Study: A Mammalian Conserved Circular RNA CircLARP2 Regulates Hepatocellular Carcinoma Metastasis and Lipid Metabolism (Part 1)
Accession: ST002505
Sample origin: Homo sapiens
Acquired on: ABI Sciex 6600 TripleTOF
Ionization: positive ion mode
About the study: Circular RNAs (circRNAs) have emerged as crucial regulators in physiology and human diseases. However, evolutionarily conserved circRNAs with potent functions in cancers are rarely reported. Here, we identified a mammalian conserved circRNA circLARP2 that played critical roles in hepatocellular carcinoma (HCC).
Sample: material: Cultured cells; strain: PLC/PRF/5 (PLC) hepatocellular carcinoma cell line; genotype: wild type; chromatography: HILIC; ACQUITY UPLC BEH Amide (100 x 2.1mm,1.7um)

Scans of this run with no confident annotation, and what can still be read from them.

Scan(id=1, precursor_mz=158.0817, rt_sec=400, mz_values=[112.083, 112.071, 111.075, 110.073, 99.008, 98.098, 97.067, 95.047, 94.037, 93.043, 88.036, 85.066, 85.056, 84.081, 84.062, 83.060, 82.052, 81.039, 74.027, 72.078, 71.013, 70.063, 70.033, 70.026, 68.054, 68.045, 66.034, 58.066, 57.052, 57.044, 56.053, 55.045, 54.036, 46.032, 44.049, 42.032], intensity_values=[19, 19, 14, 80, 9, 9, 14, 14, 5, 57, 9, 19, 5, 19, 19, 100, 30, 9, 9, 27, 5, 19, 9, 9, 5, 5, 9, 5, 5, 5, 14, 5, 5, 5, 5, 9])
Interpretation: Fragments with one fitting formula: 99.008 C4H3O3+, 84.081 C5H10N+, 83.060 C4H7N2+, 66.034 C4H4N+. Often a marker: 84.081 (lysine or pipecolate immonium); isomers are possible. The spectrum may be mixed.

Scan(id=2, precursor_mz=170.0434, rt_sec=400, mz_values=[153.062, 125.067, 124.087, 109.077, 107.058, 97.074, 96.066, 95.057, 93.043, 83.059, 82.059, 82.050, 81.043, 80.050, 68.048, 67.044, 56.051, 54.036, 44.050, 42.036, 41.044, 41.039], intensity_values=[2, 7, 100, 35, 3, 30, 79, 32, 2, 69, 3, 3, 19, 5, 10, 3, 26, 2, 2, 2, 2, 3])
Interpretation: Fragments with one fitting formula: 56.051 C3H6N+. The spectrum may be mixed.

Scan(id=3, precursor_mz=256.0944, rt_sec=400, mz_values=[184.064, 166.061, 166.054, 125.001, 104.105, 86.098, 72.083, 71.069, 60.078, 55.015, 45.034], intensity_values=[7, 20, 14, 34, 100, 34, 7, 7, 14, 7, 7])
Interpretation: The ion is C8H19NO6P+. A better scan would help confirm this. (p = 0.94).
Candidates for C8H18NO6P [M+H]+, with the chance of each: C[N+](C)(C)CCOP(=O)([O-])OCC(=O)CO (in silico) (9%) | CC(OP(=O)([O-])OCC[N+](C)(C)C)C(=O)O (in silico) (3%) | other (88%)
Assigned peaks: 166.061: C5H13NO3P+ loss of C3H6O3 | 104.105: C5H14NO+ | 45.034: C2H5O+

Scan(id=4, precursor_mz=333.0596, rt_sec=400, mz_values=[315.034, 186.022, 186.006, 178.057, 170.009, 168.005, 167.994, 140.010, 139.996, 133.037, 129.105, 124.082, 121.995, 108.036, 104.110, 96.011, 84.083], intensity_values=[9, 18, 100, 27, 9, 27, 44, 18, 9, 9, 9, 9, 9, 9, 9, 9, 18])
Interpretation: Fragments with one fitting formula: 170.009 C6H4NO5+. Tentative formulas, best first: C10H14N4O7P+ (72% of fragment height).

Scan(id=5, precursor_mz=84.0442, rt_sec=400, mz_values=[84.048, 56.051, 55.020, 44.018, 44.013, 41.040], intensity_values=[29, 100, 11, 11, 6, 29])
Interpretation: Ion formula probably C4H6NO+. May be an in-source fragment. (p = 0.78).
Assigned peaks: 56.051: C3H6N+ loss of CO | 44.013: CH2NO+ loss of C3H4 | 41.040: C3H5+ loss of HNCO

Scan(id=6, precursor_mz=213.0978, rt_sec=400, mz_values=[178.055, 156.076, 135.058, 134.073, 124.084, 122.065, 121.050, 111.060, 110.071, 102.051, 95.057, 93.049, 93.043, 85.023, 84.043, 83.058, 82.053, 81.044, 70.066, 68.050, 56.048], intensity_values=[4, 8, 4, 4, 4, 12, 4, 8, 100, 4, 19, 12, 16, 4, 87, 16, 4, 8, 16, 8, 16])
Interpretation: Ion formula probably C8H13N4O3+. Likely class: Carboxylic acids and derivatives. (p = 0.65).
Candidates for C8H12N4O3 [M+H]+, with the chance of each: Gly-his, NCC(=O)NC(Cc1cnc[nH]1)C(=O)O (19%) | 3-(1H-imidazol-5-yl)-2-(methylcarbamoylamino)propanoic acid, CNC(=O)NC(Cc1cnc[nH]1)C(=O)O (9%) | Histidylglycine, NC(Cc1c[nH]cn1)C(=O)NCC(=O)O (8%) | other (64%)
Assigned peaks: 156.076: C6H10N3O2+ loss of C2H3NO | 110.071: C5H8N3+ | 93.043: C5H5N2+ | 81.044: C4H5N2+ | 70.066: C4H8N+ | 68.050: C4H6N+

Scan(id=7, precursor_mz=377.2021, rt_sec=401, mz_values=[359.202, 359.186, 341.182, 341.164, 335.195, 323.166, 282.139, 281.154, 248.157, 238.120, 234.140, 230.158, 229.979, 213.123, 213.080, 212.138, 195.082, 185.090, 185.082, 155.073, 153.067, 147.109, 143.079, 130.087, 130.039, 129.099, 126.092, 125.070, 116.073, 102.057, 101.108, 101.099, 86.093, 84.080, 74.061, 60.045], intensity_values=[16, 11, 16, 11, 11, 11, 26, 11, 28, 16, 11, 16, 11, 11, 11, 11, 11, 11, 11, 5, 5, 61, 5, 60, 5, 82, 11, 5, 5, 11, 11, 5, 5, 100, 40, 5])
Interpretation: Ion formula probably C15H29N4O7+. The call may need more than this one scan. (p = 0.77).
Assigned peaks: 341.182: C15H25N4O5+ loss of 2 H2O | 335.195: C13H27N4O6+ loss of C2H2O | 213.123: C10H17N2O3+ | 212.138: C10H18N3O2+ | 130.087: C6H12NO2+ | 130.039: C7H4N3+ | 126.092: C7H12NO+ | 125.070: C6H9N2O+ | 101.108: C5H13N2+ | 84.080: C5H10N+ | 74.061: C3H8NO+ | 60.045: C2H6NO+

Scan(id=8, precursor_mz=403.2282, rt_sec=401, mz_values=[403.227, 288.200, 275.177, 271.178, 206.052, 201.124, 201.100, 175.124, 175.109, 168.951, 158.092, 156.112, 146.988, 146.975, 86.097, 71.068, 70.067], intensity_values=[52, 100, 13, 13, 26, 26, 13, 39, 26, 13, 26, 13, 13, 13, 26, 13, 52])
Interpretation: [M+H]+ of C16H30N6O6; a weak lead is Asp-Ile-Arg, CCC(C)C(NC(=O)C(N)CC(=O)O)C(=O)NC(CCCN=C(N)N)C(=O)O or something close to it. Likely class: Polypeptides. (p = 0.52).
Candidates for C16H30N6O6 [M+H]+, with the chance of each: aspartylleucylarginine, CC(C)CC(NC(=O)C(N)CC(=O)O)C(=O)NC(CCCN=C(N)N)C(=O)O (18%) | Asp-Ile-Arg, CCC(C)C(NC(=O)C(N)CC(=O)O)C(=O)NC(CCCN=C(N)N)C(=O)O (8%) | other (74%)
Assigned peaks: 403.227: C16H31N6O6+ precursor | 288.200: C12H26N5O3+ | 201.124: C9H17N2O3+ | 175.124: C11H15N2+ | 175.109: C7H15N2O3+ | 158.092: C6H12N3O2+ | 156.112: C7H14N3O+ | 86.097: C5H12N+
